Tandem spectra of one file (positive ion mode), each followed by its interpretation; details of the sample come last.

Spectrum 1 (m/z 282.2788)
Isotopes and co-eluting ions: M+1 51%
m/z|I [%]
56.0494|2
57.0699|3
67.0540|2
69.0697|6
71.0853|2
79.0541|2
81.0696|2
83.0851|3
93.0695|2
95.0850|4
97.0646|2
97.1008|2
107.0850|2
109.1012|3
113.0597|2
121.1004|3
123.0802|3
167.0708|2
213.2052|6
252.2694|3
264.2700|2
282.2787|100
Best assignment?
Fragments with one fitting formula: 109.1012 C8H13+, 97.1008 C7H13+, 95.0850 C7H11+, 83.0851 C6H11+, 81.0696 C6H9+, 79.0541 C6H7+, 71.0853 C5H11+, 69.0697 C5H9+, 67.0540 C5H7+, 57.0699 C4H9+, 56.0494 C3H6N+. RT = 5.2 min CE 32.

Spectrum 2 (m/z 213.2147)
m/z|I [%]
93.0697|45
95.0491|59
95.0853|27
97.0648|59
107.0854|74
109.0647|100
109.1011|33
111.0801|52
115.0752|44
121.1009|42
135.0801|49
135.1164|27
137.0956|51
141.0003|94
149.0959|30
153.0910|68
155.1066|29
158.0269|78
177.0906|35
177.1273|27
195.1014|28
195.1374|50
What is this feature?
No annotation. RT = 5.3 min CE 32.

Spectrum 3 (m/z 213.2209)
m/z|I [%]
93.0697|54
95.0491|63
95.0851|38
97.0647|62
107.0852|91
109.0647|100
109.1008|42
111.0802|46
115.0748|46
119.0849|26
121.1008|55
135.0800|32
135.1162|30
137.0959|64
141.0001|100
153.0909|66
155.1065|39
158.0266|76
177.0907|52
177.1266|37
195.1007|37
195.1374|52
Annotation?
Tentative composition C14H29O+. This spectrum alone may not be enough to confirm it. Some main peaks are unassigned, so the spectrum may be mixed. The spectrum may be mixed. RT = 5.3 min CE 32.

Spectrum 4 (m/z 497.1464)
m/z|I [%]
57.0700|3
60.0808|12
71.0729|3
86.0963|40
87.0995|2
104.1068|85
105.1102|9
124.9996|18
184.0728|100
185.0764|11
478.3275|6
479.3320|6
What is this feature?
Fragments with one fitting formula: 104.1068 C5H14NO+, 86.0963 C5H12N+, 60.0808 C3H10N+. Commonly read as 104.1068 (choline), though other structures fit. The spectrum may be mixed. RT = 5.3 min CE 32.

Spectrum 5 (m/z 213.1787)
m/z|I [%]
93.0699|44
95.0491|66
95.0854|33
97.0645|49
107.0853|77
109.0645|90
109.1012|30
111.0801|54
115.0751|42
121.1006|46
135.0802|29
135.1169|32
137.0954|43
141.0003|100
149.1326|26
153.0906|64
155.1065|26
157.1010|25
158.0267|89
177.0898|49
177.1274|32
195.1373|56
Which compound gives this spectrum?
Unassigned. RT = 5.3 min CE 32.

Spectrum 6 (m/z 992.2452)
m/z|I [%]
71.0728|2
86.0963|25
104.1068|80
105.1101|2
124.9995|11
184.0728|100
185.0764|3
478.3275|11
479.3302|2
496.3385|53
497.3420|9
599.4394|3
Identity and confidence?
Fragments with one fitting formula: 104.1068 C5H14NO+, 86.0963 C5H12N+. Commonly read as 104.1068 (choline), though other structures fit. The spectrum may be mixed. RT = 5.3 min CE 32.

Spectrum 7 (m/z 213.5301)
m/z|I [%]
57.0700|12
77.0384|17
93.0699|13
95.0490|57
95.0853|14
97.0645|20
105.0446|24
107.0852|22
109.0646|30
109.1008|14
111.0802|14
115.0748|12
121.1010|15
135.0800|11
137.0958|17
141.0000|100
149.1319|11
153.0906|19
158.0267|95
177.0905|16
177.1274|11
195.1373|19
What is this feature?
Not annotated. RT = 5.3 min CE 32.

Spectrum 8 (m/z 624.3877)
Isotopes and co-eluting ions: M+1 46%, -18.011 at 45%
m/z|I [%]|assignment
60.0809|5|C3H10N+
69.0696|2|
81.0695|2|
86.0963|23|C5H12N+
95.0853|4|C7H11+
97.0644|2|
99.0437|2|
104.1067|3|
109.1010|4|
123.0806|4|
123.1166|2|
124.9995|13|C2H6O4P+
184.0728|100|C5H15NO4P+
300.9927|2|
624.3871|50|C30H59NO10P+ (precursor)
Identity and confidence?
Tentatively the lipid PC 22:1;O2 (C30H58NO10P, [M+H]+). Confidence 0.84. RT = 5.3 min CE 32.

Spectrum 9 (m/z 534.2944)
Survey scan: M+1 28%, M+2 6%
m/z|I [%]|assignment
86.0963|18|C5H12N+
104.1068|96|C5H14NO+
184.0729|3|
300.9741|4|
475.2205|22|C21H41KO7P+ (C3H9N lost)
534.2933|100|C24H50KNO7P+ (precursor)
Annotation?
Likely the lipid LPC 16:0 (C24H50NO7P, [M+K]+). Confidence 0.81. RT = 5.3 min CE 32.

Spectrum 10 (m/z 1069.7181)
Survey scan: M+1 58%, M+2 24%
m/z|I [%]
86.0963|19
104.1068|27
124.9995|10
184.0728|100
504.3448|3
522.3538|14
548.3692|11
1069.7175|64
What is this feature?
Fragments with one fitting formula: 104.1068 C5H14NO+, 86.0963 C5H12N+. Commonly read as 104.1068 (choline), though other structures fit. RT = 5.5 min CE 32.

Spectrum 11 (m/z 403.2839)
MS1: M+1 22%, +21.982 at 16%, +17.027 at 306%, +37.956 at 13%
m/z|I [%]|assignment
67.0542|11|C5H7+
79.0541|8|C6H7+
81.0698|13|C6H9+
91.0542|9|C7H7+
93.0698|13|C7H9+
95.0855|13|C7H11+
105.0698|8|C8H9+
107.0855|9|C8H11+
109.1011|11|C8H13+
119.0852|9|C9H11+
121.1009|11|
129.0180|13|C5H5O4+
131.0853|11|C10H11+
133.1010|9|C10H13+
145.1010|10|C11H13+
147.1167|7|C11H15+
159.1167|7|C12H15+
202.2158|14|
269.2256|9|C20H29+
293.2259|15|C22H29+
311.2367|28|C22H31O+ (C3H8O3 lost)
403.2808|100|C25H39O4+ (precursor)
Best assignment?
Likely the lipid MG 22:6 (C25H38O4, [M+H]+). Confidence 0.73. RT = 5.5 min CE 32.

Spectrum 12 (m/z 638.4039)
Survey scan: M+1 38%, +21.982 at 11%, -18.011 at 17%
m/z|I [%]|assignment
60.0808|4|C3H10N+
81.0698|2|
86.0963|19|C5H12N+
95.0854|3|
124.9995|11|C2H6O4P+
184.0729|100|C5H15NO4P+
337.2734|2|
339.2896|2|
341.3036|2|
603.5346|6|
638.4028|41|C31H61NO10P+ (precursor)
What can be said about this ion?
Tentatively the lipid PC 23:1;O2 (C31H60NO10P, [M+H]+). Confidence 0.62. RT = 5.5 min CE 32.

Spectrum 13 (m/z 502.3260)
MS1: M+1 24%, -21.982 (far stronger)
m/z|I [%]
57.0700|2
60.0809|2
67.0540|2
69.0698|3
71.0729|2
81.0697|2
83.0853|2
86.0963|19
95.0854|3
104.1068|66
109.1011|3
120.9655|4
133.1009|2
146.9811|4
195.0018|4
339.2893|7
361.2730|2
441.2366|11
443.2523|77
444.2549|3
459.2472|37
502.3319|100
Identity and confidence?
Neutral losses: C3H9N to 443.2523. Fragments with one fitting formula: 104.1068 C5H14NO+, 86.0963 C5H12N+. Commonly read as 104.1068 (choline), 86.0963 (leucine or isoleucine immonium), though other structures fit. RT = 5.6 min CE 32.

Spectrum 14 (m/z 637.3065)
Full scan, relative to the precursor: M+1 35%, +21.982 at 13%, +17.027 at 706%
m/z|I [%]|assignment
55.0543|2|
57.0700|20|C4H9+
83.0490|23|C5H7O+
86.0963|3|
91.0541|4|C7H7+
141.0695|4|C11H9+
147.1166|18|C11H15+
151.0154|3|C4H8O4P+
159.0802|3|
163.0150|3|C5H8O4P+
169.0756|3|
175.0150|3|C6H8O4P+
184.0729|16|C9H12O4+•
227.0464|4|C10H12O4P+
239.0465|5|C11H12O4P+
337.0231|33|C11H15O8P2+
393.0856|21|C15H23O8P2+
469.1163|11|C21H27O8P2+
525.1790|45|C25H35O8P2+
581.2421|76|C29H43O8P2+ (C4H8 lost)
582.2457|3|
637.3045|100|C33H51O8P2+ (precursor)
Which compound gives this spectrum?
Tentative composition C33H51O8P2+. Confidence 0.66. RT = 5.7 min CE 32.

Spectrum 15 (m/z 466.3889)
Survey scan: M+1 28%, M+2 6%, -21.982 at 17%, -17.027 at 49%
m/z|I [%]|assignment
55.0544|4|C4H7+
57.0335|2|
57.0699|2|
60.0808|7|C3H10N+
67.0542|2|
69.0698|9|C5H9+
81.0699|4|C6H9+
83.0854|5|C6H11+
85.0283|63|C4H5O2+
95.0854|6|C7H11+
97.0646|4|C6H9O+
97.1011|4|C7H13+
99.0439|8|C5H7O2+
101.0598|2|
107.0854|2|
109.1008|5|C8H13+
123.0801|3|
123.1166|2|
144.1014|2|
212.9513|2|
448.3867|1|
466.3888|100|C28H52NO4+ (precursor)
Best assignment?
C28H52NO4+; most likely C28H51NO4 as [M+H]+. No structure assigned. Likely class: Fatty Acyls. Confidence 0.89. RT = 5.7 min CE 32.

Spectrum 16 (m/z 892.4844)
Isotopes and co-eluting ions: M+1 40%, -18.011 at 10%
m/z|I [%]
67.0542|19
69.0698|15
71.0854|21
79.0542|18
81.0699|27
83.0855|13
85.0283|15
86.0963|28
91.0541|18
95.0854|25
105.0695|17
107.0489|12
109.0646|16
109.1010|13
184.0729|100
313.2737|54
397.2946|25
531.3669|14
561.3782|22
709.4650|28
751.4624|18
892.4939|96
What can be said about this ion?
Neutral losses: C2H8NO4P to 751.4624. Fragments with one fitting formula: 109.1010 C8H13+, 105.0695 C8H9+, 95.0854 C7H11+, 91.0541 C7H7+, 86.0963 C5H12N+, 85.0283 C4H5O2+, 83.0855 C6H11+, 81.0699 C6H9+, 79.0542 C6H7+, 71.0854 C5H11+, 69.0698 C5H9+, 67.0542 C5H7+. Commonly read as 91.0541 (benzyl or tropylium), though other structures fit. RT = 5.7 min CE 32.

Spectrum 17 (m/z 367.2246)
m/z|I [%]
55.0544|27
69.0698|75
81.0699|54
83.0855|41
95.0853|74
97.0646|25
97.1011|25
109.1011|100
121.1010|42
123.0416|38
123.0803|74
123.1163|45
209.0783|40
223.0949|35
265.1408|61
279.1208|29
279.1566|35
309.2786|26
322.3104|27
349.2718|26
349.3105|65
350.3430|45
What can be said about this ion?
Fragments with one fitting formula: 109.1011 C8H13+, 97.1011 C7H13+, 95.0853 C7H11+, 83.0855 C6H11+, 81.0699 C6H9+, 69.0698 C5H9+, 55.0544 C4H7+. The spectrum may be mixed. RT = 5.7 min CE 32.

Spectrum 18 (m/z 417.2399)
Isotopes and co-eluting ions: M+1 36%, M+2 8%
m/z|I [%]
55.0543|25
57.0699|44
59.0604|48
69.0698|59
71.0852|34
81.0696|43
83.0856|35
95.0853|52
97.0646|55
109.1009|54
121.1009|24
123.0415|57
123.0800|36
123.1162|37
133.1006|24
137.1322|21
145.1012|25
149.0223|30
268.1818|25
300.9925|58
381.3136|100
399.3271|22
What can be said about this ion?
Fragments with one fitting formula: 145.1012 C11H13+, 137.1322 C10H17+, 133.1006 C10H13+, 109.1009 C8H13+, 95.0853 C7H11+, 83.0856 C6H11+, 81.0696 C6H9+, 71.0852 C5H11+, 69.0698 C5H9+, 59.0604 C2H7N2+, 57.0699 C4H9+, 55.0543 C4H7+. RT = 5.8 min CE 32.

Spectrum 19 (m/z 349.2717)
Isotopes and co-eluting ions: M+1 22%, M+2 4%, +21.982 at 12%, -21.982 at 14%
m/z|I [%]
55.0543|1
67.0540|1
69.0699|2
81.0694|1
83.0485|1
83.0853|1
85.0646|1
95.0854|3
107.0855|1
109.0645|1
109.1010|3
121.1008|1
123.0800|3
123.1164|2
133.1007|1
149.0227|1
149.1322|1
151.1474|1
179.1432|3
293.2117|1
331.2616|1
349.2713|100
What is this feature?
Neutral losses: H2O to 331.2616. Candidate ion formulas, none certain: C22H37O3+ 0.82. If C22H37O3+: fragments: 331.2616 C22H35O2+, 293.2117 C18H29O3+, 179.1432 C12H19O+, 151.1474 C11H19+, 149.1322 C11H17+, 133.1007 C10H13+, 109.1010 C8H13+, 109.0645 C7H9O+, 107.0855 C8H11+, 95.0854 C7H11+, 85.0646 C5H9O+, 83.0853 C6H11+, 83.0485 C5H7O+, 81.0694 C6H9+, 69.0699 C5H9+, 67.0540 C5H7+, 55.0543 C4H7+. RT = 5.8 min CE 32.

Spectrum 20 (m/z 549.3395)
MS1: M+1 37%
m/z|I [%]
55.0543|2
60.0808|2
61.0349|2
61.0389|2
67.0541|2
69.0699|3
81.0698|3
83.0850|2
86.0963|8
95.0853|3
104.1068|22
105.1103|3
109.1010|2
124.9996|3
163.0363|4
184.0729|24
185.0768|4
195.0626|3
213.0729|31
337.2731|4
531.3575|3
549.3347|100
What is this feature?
Fragments with one fitting formula: 109.1010 C8H13+, 104.1068 C5H14NO+, 95.0853 C7H11+, 86.0963 C5H12N+, 81.0698 C6H9+, 69.0699 C5H9+, 67.0541 C5H7+, 60.0808 C3H10N+, 55.0543 C4H7+. Commonly read as 104.1068 (choline), though other structures fit. RT = 5.8 min CE 32.

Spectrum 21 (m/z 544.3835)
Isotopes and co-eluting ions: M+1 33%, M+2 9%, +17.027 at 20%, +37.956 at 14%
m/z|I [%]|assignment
55.0543|5|C4H7+
57.0335|3|
67.0542|10|C5H7+
69.0698|11|C5H9+
81.0335|6|C5H5O+
81.0698|13|C6H9+
83.0854|7|C6H11+
95.0854|14|C7H11+
97.1012|5|C7H13+
104.1070|5|
109.1010|9|C8H13+
121.1007|4|
123.0802|4|
123.1165|6|
184.0729|9|
197.0798|6|C10H13O4+
300.9876|5|
337.2734|100|C21H37O3+
338.2768|4|
459.3085|8|C28H43O5+ (CH11NO3 lost)
477.3205|8|C28H45O6+ (CH9NO2 lost)
509.3432|7|C29H49O7+ (H2O + NH3 lost)
Best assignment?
Tentative composition C29H54NO8+. Confidence 0.69. RT = 5.8 min CE 32.

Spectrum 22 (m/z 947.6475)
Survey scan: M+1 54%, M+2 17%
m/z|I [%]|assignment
86.0963|14|C5H12N+
104.1068|47|C5H14NO+
124.9995|7|C2H6O4P+
184.0728|67|C5H15NO4P+
492.3436|7|
510.3542|100|
511.3572|4|
Which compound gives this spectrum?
Tentative composition C53H92N2O10P+. RT = 5.8 min CE 32.

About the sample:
Species: Mus musculus
Instrument: Thermo Q Exactive HF hybrid Orbitrap
Sample: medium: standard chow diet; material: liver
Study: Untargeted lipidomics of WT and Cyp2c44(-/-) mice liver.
